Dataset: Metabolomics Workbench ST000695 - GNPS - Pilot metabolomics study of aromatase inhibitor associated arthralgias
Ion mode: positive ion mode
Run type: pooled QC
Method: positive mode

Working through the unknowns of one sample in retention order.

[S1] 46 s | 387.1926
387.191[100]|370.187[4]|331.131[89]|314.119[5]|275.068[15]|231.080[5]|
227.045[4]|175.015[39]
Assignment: Ion formula probably C21H27N2O5+. Estimated probability 0.75.
Peak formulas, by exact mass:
227.045: C12H7N2O3+
275.068: C13H11N2O5+
331.131: C17H19N2O5+ (C4H8 lost)
387.191: precursor

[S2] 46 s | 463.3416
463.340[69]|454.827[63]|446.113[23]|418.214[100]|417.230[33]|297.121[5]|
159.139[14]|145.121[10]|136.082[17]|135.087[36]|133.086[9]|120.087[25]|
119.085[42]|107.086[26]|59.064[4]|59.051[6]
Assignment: Low-mass fragments fit 159.139 C9H19O2+, 107.086 C8H11+.

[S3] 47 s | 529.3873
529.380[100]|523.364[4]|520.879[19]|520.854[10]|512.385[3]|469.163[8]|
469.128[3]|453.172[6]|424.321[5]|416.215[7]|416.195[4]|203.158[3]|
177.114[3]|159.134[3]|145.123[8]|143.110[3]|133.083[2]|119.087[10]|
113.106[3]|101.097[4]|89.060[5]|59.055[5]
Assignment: Low-mass fragments fit 145.123 C8H17O2+, 119.087 C9H11+, 89.060 C4H9O2+.

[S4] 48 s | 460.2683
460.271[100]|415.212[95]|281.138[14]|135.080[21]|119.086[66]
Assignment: Ion formula probably C26H38NO6+. Estimated probability 0.59.
Peak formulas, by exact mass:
119.086: C9H11+
135.080: C9H11O+
281.138: C15H21O5+
415.212: C24H31O6+ (C2H7N lost)
460.271: precursor

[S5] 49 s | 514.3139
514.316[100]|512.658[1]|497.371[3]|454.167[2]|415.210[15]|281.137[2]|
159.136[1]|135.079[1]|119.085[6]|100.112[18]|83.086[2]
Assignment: Low-mass fragments fit 119.085 C9H11+, 100.112 C6H14N+, 83.086 C6H11+. Tentative formulas, best first: C28H45NNaO6+ (score 0.10, explains 69%).

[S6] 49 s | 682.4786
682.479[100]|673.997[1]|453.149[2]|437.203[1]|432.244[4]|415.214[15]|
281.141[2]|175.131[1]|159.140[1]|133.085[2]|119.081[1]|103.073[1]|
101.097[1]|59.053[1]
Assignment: Low-mass fragments fit 119.081 C4H11N2O2+, 101.097 C6H13O+.

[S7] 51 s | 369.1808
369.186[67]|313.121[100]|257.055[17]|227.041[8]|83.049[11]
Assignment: Tentative formulas, best first: C21H25N2O4+ (score 0.46, explains 64%).

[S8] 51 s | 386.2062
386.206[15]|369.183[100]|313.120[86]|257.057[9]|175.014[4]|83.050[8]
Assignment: Ion formula probably C19H33NO5P+. Estimated probability 0.57.
Peak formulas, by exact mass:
83.050: C5H7O+
257.057: C11H14O5P+
313.120: C15H22O5P+ (C4H11N lost)
369.183: C19H30O5P+ (NH3 lost)
386.206: precursor

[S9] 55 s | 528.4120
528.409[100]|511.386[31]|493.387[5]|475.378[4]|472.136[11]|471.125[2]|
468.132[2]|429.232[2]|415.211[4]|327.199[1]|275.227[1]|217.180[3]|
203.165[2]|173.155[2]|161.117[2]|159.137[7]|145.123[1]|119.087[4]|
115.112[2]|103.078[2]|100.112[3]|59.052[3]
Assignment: Mass differences fit NH3 to 511.386. Low-mass fragments fit 173.155 C10H21O2+, 100.112 C6H14N+.

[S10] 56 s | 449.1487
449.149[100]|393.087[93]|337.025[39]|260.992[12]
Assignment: Ion formula probably C19H31O8P2+. This scan alone may not settle the call. Estimated probability 0.71.
Ranked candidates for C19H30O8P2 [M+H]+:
CC(C)(C)c1ccc(OP2(=O)OCC3(COP(=O)(O)OC3)CO2)c(C(C)(C)C)c1 32%
not listed 68%
Peak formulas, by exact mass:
260.992: C5H11O8P2+
337.025: C11H15O8P2+
393.087: C15H23O8P2+ (C4H8 lost)
449.149: precursor

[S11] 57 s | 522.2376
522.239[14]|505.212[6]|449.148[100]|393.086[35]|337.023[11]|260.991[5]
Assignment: Tentative formulas, best first: C23H40NO10S+ (score 0.52, explains 100%). If right, neutral C23H36O10S, [M+NH4]+. Assuming C23H40NO10S+: fragments: 505.212 C23H37O10S+, 449.148 C19H29O10S+, 393.086 C15H21O10S+, 337.023 C11H13O10S+, 260.991 C5H9O10S+.

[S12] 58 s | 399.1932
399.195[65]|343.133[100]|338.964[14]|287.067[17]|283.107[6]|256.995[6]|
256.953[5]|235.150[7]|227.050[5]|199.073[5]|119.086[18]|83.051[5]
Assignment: Mass differences fit C4H8 to 343.133. Low-mass fragments fit 119.086 C9H11+.

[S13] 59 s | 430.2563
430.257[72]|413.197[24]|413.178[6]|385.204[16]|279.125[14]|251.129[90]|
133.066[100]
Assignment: Tentative formulas, best first: C25H36NO5+ (score 0.10, explains 54%).

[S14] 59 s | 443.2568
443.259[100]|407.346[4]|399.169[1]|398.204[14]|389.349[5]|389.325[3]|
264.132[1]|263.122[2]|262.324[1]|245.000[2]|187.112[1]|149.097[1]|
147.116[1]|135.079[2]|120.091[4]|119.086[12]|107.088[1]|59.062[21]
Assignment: Low-mass fragments fit 149.097 C10H13O+, 119.086 C9H11+.

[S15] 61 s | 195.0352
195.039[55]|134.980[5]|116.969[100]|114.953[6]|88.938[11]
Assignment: Likely inorganic or metal-containing ion. Estimated probability 0.80.

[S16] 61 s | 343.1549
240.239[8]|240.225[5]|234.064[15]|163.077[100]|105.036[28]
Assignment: The ion is C20H23O5+. This scan alone may not settle the call. Some main peaks are unassigned, so the spectrum may be mixed.

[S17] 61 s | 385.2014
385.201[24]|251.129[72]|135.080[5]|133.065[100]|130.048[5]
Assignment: Likely formula C23H28O5 ([M+H]+, ion C23H29O5+). Estimated probability 0.85.
Peak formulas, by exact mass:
133.065: C9H9O+
135.080: C9H11O+
251.129: C14H19O4+
385.201: precursor

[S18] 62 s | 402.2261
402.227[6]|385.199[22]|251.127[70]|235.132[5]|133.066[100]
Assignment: Ion formula probably C23H32NO5+. Estimated probability 0.67.
Peak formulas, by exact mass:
133.066: C9H9O+
235.132: C14H19O3+
251.127: C14H19O4+
385.199: C23H29O5+ (NH3 lost)
402.227: precursor

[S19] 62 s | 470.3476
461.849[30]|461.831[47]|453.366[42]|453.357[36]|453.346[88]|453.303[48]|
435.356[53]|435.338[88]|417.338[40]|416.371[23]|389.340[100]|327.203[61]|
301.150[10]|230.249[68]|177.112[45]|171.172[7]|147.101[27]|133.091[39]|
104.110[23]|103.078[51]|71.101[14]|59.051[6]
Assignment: Ion formula probably C26H48NO6+.

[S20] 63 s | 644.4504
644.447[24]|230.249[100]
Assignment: Tentative formulas, best first: C38H62NO7+ (score 0.37, explains 85%).

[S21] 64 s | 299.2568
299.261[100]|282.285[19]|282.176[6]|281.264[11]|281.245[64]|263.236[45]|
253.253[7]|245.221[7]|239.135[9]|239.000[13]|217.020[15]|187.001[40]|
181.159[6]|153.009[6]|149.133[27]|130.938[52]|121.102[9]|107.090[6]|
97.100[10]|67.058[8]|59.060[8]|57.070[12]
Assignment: The ion is C18H35O3+. This scan alone may not settle the call.

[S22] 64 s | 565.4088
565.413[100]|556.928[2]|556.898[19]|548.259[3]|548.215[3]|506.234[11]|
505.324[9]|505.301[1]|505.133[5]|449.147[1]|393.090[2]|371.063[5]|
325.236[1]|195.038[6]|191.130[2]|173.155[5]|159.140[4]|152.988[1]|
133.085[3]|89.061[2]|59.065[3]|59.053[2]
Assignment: Low-mass fragments fit 173.155 C10H21O2+, 89.061 C4H9O2+.
